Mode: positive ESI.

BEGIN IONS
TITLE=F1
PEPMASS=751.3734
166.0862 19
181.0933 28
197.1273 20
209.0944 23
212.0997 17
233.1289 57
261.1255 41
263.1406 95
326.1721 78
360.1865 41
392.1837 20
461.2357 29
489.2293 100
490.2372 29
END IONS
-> Tentatively CC(C)C(NC(=O)C1CCCN1C(=O)C(N)Cc1ccc(O)cc1)C(=O)NC(CCC(=O)O)C(=O)N1CCCC1C(=O)NC(Cc1ccccc1)C(=O)O or a related isomer (C38H50N6O10, [M+H]+). A better scan would help confirm this. RT = 2.8 min.
Candidates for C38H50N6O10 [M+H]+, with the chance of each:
  57% CC(C)C(NC(=O)C1CCCN1C(=O)C(N)Cc1ccc(O)cc1)C(=O)NC(CCC(=O)O)C(=O)N1CCCC1C(=O)NC(Cc1ccccc1)C(=O)O
  43% not listed

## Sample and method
Sample origin: Pseudomonas aeruginosa
Mass spectrometer: microTOF LC
Study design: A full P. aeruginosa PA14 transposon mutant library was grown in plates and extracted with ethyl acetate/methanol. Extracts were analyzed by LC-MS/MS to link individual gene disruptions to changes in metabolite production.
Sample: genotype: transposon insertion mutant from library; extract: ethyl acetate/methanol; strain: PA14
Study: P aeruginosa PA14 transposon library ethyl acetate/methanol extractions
